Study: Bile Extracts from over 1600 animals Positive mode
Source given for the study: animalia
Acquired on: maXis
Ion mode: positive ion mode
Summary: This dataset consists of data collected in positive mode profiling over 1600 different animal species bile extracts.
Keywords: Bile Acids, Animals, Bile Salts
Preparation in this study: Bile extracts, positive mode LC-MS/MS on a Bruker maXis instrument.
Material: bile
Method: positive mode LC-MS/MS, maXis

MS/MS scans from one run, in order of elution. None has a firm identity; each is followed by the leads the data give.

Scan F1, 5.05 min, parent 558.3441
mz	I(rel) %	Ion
522.3211	36
505.3149	43
504.3134	100	C29H46NO4S+
427.3552	56
409.3415	40
379.3025	58
255.2055	38
253.1965	45	C19H25+
241.1916	36
215.1803	45	C16H23+
213.1626	42	C16H21+
201.1673	52	C12H25S+
145.0997	35
126.0221	36	C2H8NO3S+
Result: [M+H]+ of C29H51NO7S; a weak lead is CC(CCCC(C)C1CCC2C3C(O)CC4CC(O)CCC4(C)C3CC(O)C12C)C(=O)NCCS(=O)(=O)O or something close to it. Likely class: Steroids and steroid derivatives.
Structure candidates for C29H51NO7S [M+H]+, most likely first: CC(CCCC(C)C1CCC2C3C(O)CC4CC(O)CCC4(C)C3CC(O)C12C)C(=O)NCCS(=O)(=O)O: 0.06; CC(CCCC(C)C1CCC2C3C(O)CC4CC(O)CC(O)C4(C)C3CCC12C)C(=O)NCCS(=O)(=O)O: 0.05; other: 0.89

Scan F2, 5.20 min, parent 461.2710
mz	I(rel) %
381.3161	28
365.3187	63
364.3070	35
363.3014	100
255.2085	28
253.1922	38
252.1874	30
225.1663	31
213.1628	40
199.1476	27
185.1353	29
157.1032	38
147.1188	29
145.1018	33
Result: Mass differences fit SO3 to 381.3161. By mass alone: 145.1018 C11H13+. No formula scored well. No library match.

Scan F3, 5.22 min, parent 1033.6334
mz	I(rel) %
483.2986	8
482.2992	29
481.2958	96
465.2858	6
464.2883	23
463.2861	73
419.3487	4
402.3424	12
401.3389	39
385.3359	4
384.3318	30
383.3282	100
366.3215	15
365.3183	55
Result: Best ion formula, uncertain: C54H97O14S2+.

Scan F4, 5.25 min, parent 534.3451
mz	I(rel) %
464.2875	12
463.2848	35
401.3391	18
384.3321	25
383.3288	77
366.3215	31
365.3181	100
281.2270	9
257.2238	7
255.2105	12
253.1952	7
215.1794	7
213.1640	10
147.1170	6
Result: Best ion formula, uncertain: C27H52NO7S+.

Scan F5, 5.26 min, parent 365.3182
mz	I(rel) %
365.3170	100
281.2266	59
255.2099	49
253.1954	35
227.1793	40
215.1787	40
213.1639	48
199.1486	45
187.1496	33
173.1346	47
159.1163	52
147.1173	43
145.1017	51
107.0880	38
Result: Ranked ion formulas (unconfirmed): C27H41+ (score 0.62, explains 78%). If C27H41+: fragment formulas: 281.2266 C21H29+, 255.2099 C19H27+, 253.1954 C19H25+, 227.1793 C17H23+, 215.1787 C16H23+, 213.1639 C16H21+, 199.1486 C15H19+, 187.1496 C14H19+, 159.1163 C12H15+, 147.1173 C11H15+, 145.1017 C11H13+. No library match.

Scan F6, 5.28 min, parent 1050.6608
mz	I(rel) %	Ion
534.3456	42
506.3275	13
482.2997	26
481.2971	87
464.2883	17
463.2852	46
454.3875	44	C27H52NO4+
437.3791	26
436.3766	85	C27H50NO3+
402.3441	16
401.3390	60
384.3332	31
383.3289	100	C27H43O+
365.3179	45
Result: Likely formula C27H48O7S ([2M+NH4]+, ion C54H100NO14S2+). Likely class: Steroids and steroid derivatives. Another ion of the same compound would help confirm this.

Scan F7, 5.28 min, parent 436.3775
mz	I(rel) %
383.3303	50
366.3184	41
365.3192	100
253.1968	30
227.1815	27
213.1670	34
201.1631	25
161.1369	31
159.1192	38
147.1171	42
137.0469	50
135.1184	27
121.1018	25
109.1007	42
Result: Composition C27H50NO3+; not identified further. Some main peaks are unassigned, so the spectrum may be mixed.

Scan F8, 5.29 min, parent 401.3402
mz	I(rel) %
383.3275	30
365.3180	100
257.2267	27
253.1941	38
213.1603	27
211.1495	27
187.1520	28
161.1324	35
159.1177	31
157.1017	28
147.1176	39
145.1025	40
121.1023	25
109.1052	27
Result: Likely formula C27H44O2 ([M+H]+, ion C27H45O2+).

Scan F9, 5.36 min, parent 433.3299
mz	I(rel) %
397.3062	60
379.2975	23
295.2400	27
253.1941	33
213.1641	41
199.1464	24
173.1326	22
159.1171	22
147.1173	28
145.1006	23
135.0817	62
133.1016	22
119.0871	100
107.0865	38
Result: Composition C27H45O4+; not identified further.

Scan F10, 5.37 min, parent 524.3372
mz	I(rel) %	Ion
506.3307	67	C29H48NO4S+
382.3142	35	C23H44NOS+
381.3146	61	C27H41O+
250.1057	46
215.1799	93	C16H23+
201.1620	100
189.1626	31
187.1491	31	C14H19+
175.1479	58	C13H19+
159.1175	35	C12H15+
149.1359	30
148.0056	40	C4H6NO3S+
147.1156	34
126.0197	44	C5H4NO3+
Result: Composition C29H50NO5S+; not identified further. Likely class: Steroids and steroid derivatives.

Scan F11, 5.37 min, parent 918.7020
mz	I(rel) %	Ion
469.3730	9
468.3663	20
468.3060	6
466.3036	6	C22H44NO9+
434.3179	9
433.3317	15	C27H45O4+
417.3263	4
416.3189	29
415.3185	100	C27H43O3+
398.3080	18	C26H40NO2+
397.3083	61	C27H41O2+
380.3010	5	C19H42NO6+
379.2976	6	C27H39O+
143.1075	6	C8H15O2+
Result: Best ion formula, uncertain: C54H96NO10+. Another ion of the same compound would help confirm this.

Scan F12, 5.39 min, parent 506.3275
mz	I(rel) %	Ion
506.3329	41	C29H48NO4S+ (precursor)
488.2755	57
381.3150	38	C27H41O+
215.1800	100	C16H23+
213.1646	30	C16H21+
201.1629	61	C15H21+
189.1578	29
187.1538	28
173.1334	28	C13H17+
161.1314	42
148.0034	100
147.1174	34	C11H15+
126.0232	37	C2H8NO3S+
121.1007	25	C9H13+
Result: Best ion formula, uncertain: C29H48NO4S+.

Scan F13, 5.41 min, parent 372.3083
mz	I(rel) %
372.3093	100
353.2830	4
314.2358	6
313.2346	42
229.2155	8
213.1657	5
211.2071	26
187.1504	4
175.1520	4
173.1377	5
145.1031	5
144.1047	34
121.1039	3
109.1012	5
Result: Composition C21H42NO4+; not identified further. A better scan would help confirm this.

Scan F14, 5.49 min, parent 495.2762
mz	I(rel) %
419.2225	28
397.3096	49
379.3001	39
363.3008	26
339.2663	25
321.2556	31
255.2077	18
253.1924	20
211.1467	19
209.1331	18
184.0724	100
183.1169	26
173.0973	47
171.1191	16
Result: No formula scored well. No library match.

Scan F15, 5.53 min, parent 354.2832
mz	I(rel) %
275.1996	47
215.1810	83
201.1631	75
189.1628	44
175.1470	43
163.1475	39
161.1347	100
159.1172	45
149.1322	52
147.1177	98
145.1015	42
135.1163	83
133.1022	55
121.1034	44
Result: Best ion formula, uncertain: C17H40NO6+. A better scan would help confirm this. Some main peaks are unassigned, so the spectrum may be mixed.

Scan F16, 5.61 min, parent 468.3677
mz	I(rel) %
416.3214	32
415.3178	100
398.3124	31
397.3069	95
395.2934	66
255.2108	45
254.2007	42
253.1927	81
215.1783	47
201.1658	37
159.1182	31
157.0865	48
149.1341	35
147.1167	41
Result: Composition C27H50NO5+; not identified further. Another ion of the same compound would help confirm this.

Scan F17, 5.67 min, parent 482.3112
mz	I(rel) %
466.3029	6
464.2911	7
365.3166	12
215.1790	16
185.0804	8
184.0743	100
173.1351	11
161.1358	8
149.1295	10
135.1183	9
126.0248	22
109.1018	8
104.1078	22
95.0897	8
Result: By mass alone: 135.1183 C10H15+, 109.1018 C8H13+, 104.1078 C5H14NO+. Commonly read as 104.1078 (choline), though other structures fit. No formula scored well. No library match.

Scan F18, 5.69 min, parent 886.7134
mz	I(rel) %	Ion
457.3270	12
452.3715	17	C27H50NO4+
418.3402	22
417.3354	71	C27H45O3+
400.3279	18
399.3227	65
382.3167	26
381.3134	100	C27H41O+
379.2985	6	C27H39O+
364.3066	20
363.3031	68	C27H39+
255.2094	7	C19H27+
127.1131	17	C8H15O+
109.1014	17	C8H13+
Result: Likely formula C27H46O4 ([2M+NH4]+, ion C54H96NO8+). Likely class: Steroids and steroid derivatives. Another ion of the same compound would help confirm this.

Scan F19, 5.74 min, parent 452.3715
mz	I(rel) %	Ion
383.3293	20
382.3189	12
381.3140	42	C27H41O+
365.3201	50
363.3036	41	C27H39+
313.2723	100	C19H37O3+
255.2109	22
253.1952	17
227.1805	15	C17H23+
213.1618	17
201.1625	13
159.1176	12	C12H15+
147.1181	13	C11H15+
109.1018	20	C8H13+
Result: Likely formula C27H46O4 ([M+NH4]+, ion C27H50NO4+). Likely class: Steroids and steroid derivatives.

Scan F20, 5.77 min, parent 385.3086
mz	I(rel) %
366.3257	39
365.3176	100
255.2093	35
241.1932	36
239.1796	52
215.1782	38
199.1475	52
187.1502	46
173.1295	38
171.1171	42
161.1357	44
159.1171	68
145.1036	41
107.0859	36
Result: Composition C26H41O2+; not identified further. A better scan would help confirm this.

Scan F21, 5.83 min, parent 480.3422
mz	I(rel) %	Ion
434.2332	5
411.3137	7
365.3170	7	C20H46O3P+
313.2713	5
306.2743	5
255.2143	5
215.1828	6
213.1608	6
185.0680	5
184.0736	100	C5H15NO4P+
159.1178	5	C12H15+
135.1214	5
124.9998	19	C2H6O4P+
104.1083	56	C5H14NO+
Result: Likely formula C24H50NO6P ([M+H]+, ion C24H51NO6P+). Likely class: Glycerophospholipids.
Structure candidates for C24H50NO6P [M+H]+, most likely first: CCCCCCCCCCCCCCCC(=O)OCCCOP(=O)([O-])OCC[N+](C)(C)C: 0.16; CCCCCCCCCCCCCCCC1OCC(COP(=O)([O-])OCC[N+](C)(C)C)O1: 0.05; other: 0.79

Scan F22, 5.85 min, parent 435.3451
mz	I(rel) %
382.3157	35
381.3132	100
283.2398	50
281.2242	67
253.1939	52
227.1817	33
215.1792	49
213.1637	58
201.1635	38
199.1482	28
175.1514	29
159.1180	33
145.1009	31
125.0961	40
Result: Likely formula C27H46O4 ([M+H]+, ion C27H47O4+).

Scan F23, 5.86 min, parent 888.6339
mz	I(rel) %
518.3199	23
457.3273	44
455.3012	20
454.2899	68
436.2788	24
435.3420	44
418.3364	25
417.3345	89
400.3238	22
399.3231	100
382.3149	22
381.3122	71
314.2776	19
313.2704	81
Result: Best ion formula, uncertain: C54H88NaO8+. The selected precursor is its M+1 isotope peak.

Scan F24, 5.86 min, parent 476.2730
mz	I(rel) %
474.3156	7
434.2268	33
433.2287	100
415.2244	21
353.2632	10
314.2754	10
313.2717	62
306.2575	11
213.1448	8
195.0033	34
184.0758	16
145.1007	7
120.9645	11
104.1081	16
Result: Composition C21H44NNaO7P+; not identified further.

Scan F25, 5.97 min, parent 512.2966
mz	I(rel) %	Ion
466.3000	15
341.2850	16
340.2871	10	C20H38NO3+
323.2622	9
314.2758	14
313.2700	44
215.1775	14
213.1635	11	C16H21+
185.0792	9
184.0719	100	C9H12O4+•
161.1374	10
126.0215	22
125.0048	11
102.0562	49	C4H8NO2+
Result: Best ion formula, uncertain: C23H47NO9P+.
Structure candidates for C23H46NO9P [M+H]+, most likely first: CCCCCCCCCCCCCCCC(=O)OCC(O)COP(=O)(O)OC(C)C(N)C(=O)O: 0.23; other: 0.77

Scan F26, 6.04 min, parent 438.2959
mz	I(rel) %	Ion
364.2527	5
285.2888	3
284.2931	29	C18H38NO+
284.2584	3
267.2881	22
266.2831	100	C18H36N+
266.2254	5
245.1897	3
199.1572	4
173.1365	4
155.0161	9
140.0725	3
109.1021	4
107.0879	3
Result: Likely formula C21H44NO6P ([M+H]+, ion C21H45NO6P+). Likely class: Glycerophospholipids.

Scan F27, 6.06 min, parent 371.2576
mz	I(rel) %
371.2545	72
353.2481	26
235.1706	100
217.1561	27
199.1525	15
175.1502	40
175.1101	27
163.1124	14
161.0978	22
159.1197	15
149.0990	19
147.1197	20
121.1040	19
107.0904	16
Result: Mass differences fit H2O to 353.2481. No formula scored well. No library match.

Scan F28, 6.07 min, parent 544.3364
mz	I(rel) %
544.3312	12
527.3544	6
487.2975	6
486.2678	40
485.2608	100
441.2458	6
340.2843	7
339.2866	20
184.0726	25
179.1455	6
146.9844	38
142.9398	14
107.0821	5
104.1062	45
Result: Composition C26H52NNaO7P+; not identified further.

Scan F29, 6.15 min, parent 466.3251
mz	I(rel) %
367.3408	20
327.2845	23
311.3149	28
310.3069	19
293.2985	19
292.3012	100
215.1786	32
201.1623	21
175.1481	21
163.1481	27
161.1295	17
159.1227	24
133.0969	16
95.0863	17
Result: Best ion formula, uncertain: C23H49NO6P+. A better scan would help confirm this.
